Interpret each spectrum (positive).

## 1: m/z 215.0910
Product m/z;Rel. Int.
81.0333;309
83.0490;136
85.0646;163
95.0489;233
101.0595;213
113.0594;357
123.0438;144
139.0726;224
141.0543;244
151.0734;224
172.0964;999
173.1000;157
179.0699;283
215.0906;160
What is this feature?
Neutral losses: 2 H2O to 179.0699, C5H8O4 to 83.0490. Small ions: 141.0543 C7H9O3+, 123.0438 C7H7O2+, 113.0594 C6H9O2+, 101.0595 C5H9O2+, 95.0489 C6H7O+, 85.0646 C5H9O+, 83.0490 C5H7O+, 81.0333 C5H5O+. Retention 0.9 min.

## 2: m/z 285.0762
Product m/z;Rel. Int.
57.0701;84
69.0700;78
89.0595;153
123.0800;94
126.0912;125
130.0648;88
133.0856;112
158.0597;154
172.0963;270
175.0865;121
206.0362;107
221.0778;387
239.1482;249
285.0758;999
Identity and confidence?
Small ions: 133.0856 C6H13O3+, 130.0648 C9H8N+, 126.0912 C7H12NO+, 89.0595 C4H9O2+, 69.0700 C5H9+, 57.0701 C4H9+. Commonly read as 133.0856 (polyethylene glycol unit), 130.0648 (indole methylene), 89.0595 (polyethylene glycol unit), though other structures fit. Retention 0.9 min.

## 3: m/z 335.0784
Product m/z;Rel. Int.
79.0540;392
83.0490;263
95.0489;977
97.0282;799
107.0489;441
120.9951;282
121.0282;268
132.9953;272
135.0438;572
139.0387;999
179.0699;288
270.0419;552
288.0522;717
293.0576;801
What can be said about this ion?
Small ions: 139.0387 C7H7O3+, 107.0489 C7H7O+, 97.0282 C5H5O2+, 95.0489 C6H7O+, 83.0490 C5H7O+, 79.0540 C6H7+. Retention 0.9 min.

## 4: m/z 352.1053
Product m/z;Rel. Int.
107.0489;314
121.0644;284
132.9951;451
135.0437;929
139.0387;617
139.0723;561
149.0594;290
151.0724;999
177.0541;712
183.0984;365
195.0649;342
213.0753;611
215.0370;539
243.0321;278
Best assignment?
Likely calcium adduct ion: CaC15H22NO6+. Retention 0.9 min.

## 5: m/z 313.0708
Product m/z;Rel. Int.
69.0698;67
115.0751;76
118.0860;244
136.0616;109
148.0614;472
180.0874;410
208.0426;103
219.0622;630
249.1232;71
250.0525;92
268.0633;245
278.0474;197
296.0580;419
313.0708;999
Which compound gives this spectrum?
C12H18NaO6S+; most likely C12H18O6S as [M+Na]+. No structure assigned. Some main peaks are unassigned, so the spectrum may be mixed. Retention 0.9 min.

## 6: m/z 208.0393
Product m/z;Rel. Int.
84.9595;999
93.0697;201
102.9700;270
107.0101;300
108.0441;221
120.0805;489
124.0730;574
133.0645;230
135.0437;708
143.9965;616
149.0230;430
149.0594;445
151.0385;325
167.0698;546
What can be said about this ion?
Tentative composition C8H11NNaO2S+. Another ion of the same compound would help confirm this. Retention 0.9 min.

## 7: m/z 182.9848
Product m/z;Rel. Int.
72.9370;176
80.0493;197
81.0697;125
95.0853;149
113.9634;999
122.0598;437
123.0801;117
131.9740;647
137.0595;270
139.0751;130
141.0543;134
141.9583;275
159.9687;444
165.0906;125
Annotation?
Likely iron adduct ion: FeC5H7N2O2+. This scan alone may not settle the call. Retention 1.0 min.

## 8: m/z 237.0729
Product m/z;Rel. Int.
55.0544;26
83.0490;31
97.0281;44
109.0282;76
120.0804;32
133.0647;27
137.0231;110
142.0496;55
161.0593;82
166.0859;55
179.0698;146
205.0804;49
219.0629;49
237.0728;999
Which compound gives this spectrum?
Neutral losses: H2O to 219.0629. Small ions: 142.0496 C6H8NO3+, 109.0282 C6H5O2+, 97.0281 C5H5O2+, 83.0490 C5H7O+, 55.0544 C4H7+. Retention 1.0 min.

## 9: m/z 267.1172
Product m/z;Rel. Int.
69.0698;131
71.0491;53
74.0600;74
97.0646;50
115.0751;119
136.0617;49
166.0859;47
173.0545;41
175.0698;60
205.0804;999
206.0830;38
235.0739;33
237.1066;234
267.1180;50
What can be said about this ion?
C8H16N6NaO3+; most likely C8H16N6O3 as [M+Na]+. No structure assigned. Retention 1.0 min.
Assigned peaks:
  267.1180: precursor
  237.1066: C7H14N6NaO2+
  205.0804: C6H10N6NaO+
  136.0617: C5H6N5+
  74.0600: C3H8NO+
  71.0491: C4H7O+
Ranked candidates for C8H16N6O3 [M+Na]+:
  0.47 COCN(COC)c1nc(N)nc(NCO)n1
  0.10 COCNc1nc(NCO)nc(NCOC)n1
  0.05 COCNc1nc(N)nc(N(CO)COC)n1
  0.38 something else

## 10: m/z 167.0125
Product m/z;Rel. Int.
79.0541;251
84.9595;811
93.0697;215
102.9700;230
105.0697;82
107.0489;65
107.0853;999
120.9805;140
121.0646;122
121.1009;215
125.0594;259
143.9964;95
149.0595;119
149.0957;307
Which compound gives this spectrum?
Reads as inorganic or metal-containing ion. This scan alone may not settle the call. Retention 1.0 min.

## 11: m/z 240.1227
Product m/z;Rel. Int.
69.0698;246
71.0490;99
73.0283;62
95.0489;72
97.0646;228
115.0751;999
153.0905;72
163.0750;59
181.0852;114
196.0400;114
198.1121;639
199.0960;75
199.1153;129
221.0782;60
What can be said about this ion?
C12H18NO4+; most likely C12H17NO4 as [M+H]+. No structure assigned. Retention 1.0 min.
Assigned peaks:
  199.0960: C10H15O4+
  198.1121: C10H16NO3+
  181.0852: C10H13O3+
  163.0750: C10H11O2+
  153.0905: C9H13O2+
  115.0751: C6H11O2+
  97.0646: C6H9O+
  95.0489: C6H7O+
  73.0283: C3H5O2+
  71.0490: C4H7O+
  69.0698: C5H9+

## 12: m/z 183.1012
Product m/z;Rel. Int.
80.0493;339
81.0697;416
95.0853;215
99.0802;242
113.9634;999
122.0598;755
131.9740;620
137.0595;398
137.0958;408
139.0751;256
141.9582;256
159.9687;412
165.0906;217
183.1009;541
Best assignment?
C10H15O3+; most likely C10H14O3 as [M+H]+. No structure assigned. Retention 1.0 min.
Assigned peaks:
  183.1009: precursor
  165.0906: C10H13O2+
  139.0751: C8H11O2+
  137.0958: C9H13O+
  137.0595: C8H9O2+
  99.0802: C6H11O+
  95.0853: C7H11+
  81.0697: C6H9+

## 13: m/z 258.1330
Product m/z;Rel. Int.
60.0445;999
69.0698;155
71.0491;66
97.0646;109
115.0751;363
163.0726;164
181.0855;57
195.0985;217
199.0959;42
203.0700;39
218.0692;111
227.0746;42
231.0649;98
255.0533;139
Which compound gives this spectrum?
Tentative composition C12H20NO5+. Retention 1.0 min.
Assigned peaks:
  199.0959: C10H15O4+
  181.0855: C10H13O3+
  115.0751: C6H11O2+
  97.0646: C6H9O+
  71.0491: C4H7O+
  69.0698: C5H9+
  60.0445: C2H6NO+

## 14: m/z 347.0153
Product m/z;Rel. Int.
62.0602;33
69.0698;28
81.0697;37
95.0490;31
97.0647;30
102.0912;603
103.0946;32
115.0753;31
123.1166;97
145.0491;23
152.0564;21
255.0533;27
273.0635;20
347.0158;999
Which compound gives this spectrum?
Small ions: 123.1166 C9H15+, 115.0753 C6H11O2+, 102.0912 C5H12NO+, 97.0647 C6H9O+, 95.0490 C6H7O+, 81.0697 C6H9+, 62.0602 C2H8NO+. Retention 1.0 min.

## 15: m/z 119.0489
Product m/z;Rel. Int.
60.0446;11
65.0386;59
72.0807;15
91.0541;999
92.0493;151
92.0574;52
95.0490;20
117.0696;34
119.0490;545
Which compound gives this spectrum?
Composition C8H7O+; not identified further. Retention 1.1 min.
Assigned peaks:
  119.0490: precursor
  91.0541: C7H7+
  65.0386: C5H5+
Ranked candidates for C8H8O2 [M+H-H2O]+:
  0.30 Phenylacetic acid, O=C(O)Cc1ccccc1
  0.70 something else

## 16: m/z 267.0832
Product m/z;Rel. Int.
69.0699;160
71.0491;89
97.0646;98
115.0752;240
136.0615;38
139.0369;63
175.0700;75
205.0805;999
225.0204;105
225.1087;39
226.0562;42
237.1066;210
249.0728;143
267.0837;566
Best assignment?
C11H16NaO6+; most likely C11H16O6 as [M+Na]+. No structure assigned. Some main peaks are unassigned, so the spectrum may be mixed. Retention 1.1 min.

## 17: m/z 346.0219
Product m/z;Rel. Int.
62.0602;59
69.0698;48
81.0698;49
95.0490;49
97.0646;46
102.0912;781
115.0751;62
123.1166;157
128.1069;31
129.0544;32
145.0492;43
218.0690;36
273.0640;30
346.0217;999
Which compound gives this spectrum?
Tentative formulas, best first: C12H12NO9S+ (68% of fragment height). Small ions: 145.0492 C6H9O4+, 123.1166 C9H15+, 115.0751 C6H11O2+, 102.0912 C5H12NO+, 97.0646 C6H9O+, 95.0490 C6H7O+, 81.0698 C6H9+, 69.0698 C5H9+, 62.0602 C2H8NO+. Retention 1.1 min.

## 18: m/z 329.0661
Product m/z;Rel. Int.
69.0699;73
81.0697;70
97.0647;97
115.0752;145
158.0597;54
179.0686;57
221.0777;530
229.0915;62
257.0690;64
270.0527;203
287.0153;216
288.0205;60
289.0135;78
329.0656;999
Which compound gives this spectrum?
Small ions: 115.0752 C6H11O2+, 97.0647 C6H9O+, 81.0697 C6H9+, 69.0699 C5H9+. Retention 1.1 min.

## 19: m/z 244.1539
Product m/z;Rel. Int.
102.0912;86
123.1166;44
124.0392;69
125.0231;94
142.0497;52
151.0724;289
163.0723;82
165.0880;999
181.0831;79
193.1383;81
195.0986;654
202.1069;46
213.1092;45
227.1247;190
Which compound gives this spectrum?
Composition C12H22NO4+; not identified further. This scan alone may not settle the call. Some main peaks are unassigned, so the spectrum may be mixed. Retention 1.1 min.

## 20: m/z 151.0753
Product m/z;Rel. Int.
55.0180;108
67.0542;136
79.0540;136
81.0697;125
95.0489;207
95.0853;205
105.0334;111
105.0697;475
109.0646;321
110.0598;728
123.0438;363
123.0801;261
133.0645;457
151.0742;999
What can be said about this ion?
Composition C9H11O2+; not identified further. Retention 1.1 min.
Assigned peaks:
  151.0742: precursor
  133.0645: C9H9O+
  123.0801: C8H11O+
  123.0438: C7H7O2+
  109.0646: C7H9O+
  105.0697: C8H9+
  105.0334: C7H5O+
  95.0853: C7H11+
  95.0489: C6H7O+
  81.0697: C6H9+
  79.0540: C6H7+
  67.0542: C5H7+
  55.0180: C3H3O+

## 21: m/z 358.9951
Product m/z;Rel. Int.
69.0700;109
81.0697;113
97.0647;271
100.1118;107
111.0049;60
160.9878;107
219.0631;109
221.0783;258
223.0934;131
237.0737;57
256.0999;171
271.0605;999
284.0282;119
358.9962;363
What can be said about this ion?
C12H14Cl2KN2O4+; most likely C12H14Cl2N2O4 as [M+K]+. No structure assigned. Another ion of the same compound would help confirm this. Retention 1.2 min.
Assigned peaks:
  358.9962: precursor
  271.0605: C12H14ClNO4+•
  100.1118: C6H14N+
  97.0647: C6H9O+
  81.0697: C6H9+
  69.0700: C5H9+

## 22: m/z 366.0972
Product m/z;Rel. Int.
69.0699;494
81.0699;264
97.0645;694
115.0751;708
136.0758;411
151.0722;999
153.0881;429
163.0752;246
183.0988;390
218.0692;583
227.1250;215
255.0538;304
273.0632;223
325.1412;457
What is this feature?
Tentative composition C14H22Cl2N3O4+. Retention 1.2 min.
Assigned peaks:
  273.0632: C11H14ClN2O4+
  255.0538: C10H17Cl2O3+
  218.0692: C8H13ClN3O2+
  163.0752: C10H11O2+
  136.0758: C8H10NO+
  115.0751: C6H11O2+
  97.0645: C6H9O+
  81.0699: C6H9+
  69.0699: C5H9+
Ranked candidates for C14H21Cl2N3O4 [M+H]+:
  0.31 O=C(O)CCCCCn1cc(N(CCCl)CCCl)c(=O)[nH]c1=O
  0.69 something else

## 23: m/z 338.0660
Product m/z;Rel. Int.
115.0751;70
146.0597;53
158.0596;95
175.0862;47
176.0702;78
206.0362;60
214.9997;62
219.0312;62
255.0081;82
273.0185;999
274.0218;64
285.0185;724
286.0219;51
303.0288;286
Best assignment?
C12H18Cl2N3O4+; most likely C12H14Cl2N2O4 as [M+NH4]+. No structure assigned. Retention 1.2 min.
Assigned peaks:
  303.0288: C12H13Cl2N2O3+
  285.0185: C12H11Cl2N2O2+
  273.0185: C11H11Cl2N2O2+
  255.0081: C11H9Cl2N2O+
  219.0312: C11H8ClN2O+
  206.0362: C11H9ClNO+
  176.0702: C10H10NO2+
  175.0862: C10H11N2O+
  158.0596: C10H8NO+
  146.0597: C9H8NO+
  115.0751: C6H11O2+
Ranked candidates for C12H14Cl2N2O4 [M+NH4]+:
  0.18 NC(=O)c1ccc(C(O)C(CO)NC(=O)C(Cl)Cl)cc1
  0.12 O=CNc1ccc(C(O)C(CO)NC(=O)C(Cl)Cl)cc1 (in silico)
  0.70 something else

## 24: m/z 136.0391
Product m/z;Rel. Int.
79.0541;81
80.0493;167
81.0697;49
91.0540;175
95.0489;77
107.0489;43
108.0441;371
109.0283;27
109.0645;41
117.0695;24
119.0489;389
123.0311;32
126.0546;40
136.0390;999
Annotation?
Composition C7H6NO2+; not identified further. Retention 1.2 min.

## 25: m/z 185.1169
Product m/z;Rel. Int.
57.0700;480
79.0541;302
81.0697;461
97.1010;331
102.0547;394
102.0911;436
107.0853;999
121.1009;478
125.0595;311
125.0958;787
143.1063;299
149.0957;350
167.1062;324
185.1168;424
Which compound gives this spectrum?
Neutral losses: H2O to 167.1062, 2 H2O to 149.0957, C2H4O2 to 125.0958, CH2O2 + H2O to 121.1009. Small ions: 143.1063 C8H15O2+, 125.0958 C8H13O+, 125.0595 C7H9O2+, 121.1009 C9H13+, 107.0853 C8H11+, 97.1010 C7H13+, 81.0697 C6H9+, 79.0541 C6H7+, 57.0700 C4H9+. Retention 1.2 min.

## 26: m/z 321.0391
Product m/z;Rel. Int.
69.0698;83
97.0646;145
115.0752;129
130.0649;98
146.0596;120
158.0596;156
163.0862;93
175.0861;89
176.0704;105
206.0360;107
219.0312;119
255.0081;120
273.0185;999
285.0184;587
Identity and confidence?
Tentatively NC(=O)c1ccc(C(O)C(CO)NC(=O)C(Cl)Cl)cc1 or a related isomer (C12H14Cl2N2O4, [M+H]+). Retention 1.2 min.
Assigned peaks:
  285.0184: C12H11Cl2N2O2+
  273.0185: C11H11Cl2N2O2+
  255.0081: C11H9Cl2N2O+
  219.0312: C11H8ClN2O+
  206.0360: C11H9ClNO+
  176.0704: C10H10NO2+
  175.0861: C10H11N2O+
  163.0862: C9H11N2O+
  158.0596: C10H8NO+
  146.0596: C9H8NO+
  130.0649: C9H8N+
  115.0752: C6H11O2+
  97.0646: C6H9O+
  69.0698: C5H9+
Ranked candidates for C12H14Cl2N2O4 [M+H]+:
  0.36 NC(=O)c1ccc(C(O)C(CO)NC(=O)C(Cl)Cl)cc1
  0.03 O=CNc1ccc(C(O)C(CO)NC(=O)C(Cl)Cl)cc1 (in silico)
  0.61 something else

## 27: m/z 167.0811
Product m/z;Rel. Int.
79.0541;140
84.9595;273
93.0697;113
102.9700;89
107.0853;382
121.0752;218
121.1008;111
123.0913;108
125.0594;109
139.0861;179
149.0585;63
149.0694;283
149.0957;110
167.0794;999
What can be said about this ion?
Neutral losses: CO to 139.0861, CO2 to 123.0913, CH2O2 to 121.0752. Small ions: 139.0861 C7H11N2O+, 125.0594 C7H9O2+, 123.0913 C7H11N2+, 121.0752 C7H9N2+, 93.0697 C7H9+, 79.0541 C6H7+. Retention 1.2 min.

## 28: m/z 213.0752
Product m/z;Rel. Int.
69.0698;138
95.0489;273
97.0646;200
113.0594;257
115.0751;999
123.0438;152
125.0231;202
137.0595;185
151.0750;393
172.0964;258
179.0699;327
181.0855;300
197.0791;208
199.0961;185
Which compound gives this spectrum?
C10H13O5+; most likely C10H12O5 as [M+H]+. No structure assigned. Retention 1.2 min.
Assigned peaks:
  151.0750: C9H11O2+
  137.0595: C8H9O2+
  125.0231: C6H5O3+
  123.0438: C7H7O2+
  115.0751: C6H11O2+
  113.0594: C6H9O2+
  97.0646: C6H9O+
  95.0489: C6H7O+
  69.0698: C5H9+

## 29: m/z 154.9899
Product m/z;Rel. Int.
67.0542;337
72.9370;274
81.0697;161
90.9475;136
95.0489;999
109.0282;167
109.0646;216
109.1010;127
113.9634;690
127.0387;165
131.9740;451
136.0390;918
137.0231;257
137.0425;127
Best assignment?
Likely iron adduct ion: FeC4H7N2O+. This scan alone may not settle the call. Retention 1.2 min.

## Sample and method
Organism or sample type: Alternaria
Instrument: Q Exactive
Sample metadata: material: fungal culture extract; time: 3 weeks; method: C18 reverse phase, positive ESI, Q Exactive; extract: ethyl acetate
Study: Chemical and Genetic Fungal Diversity
Keywords: LCMS, ALTERNARIA
Repository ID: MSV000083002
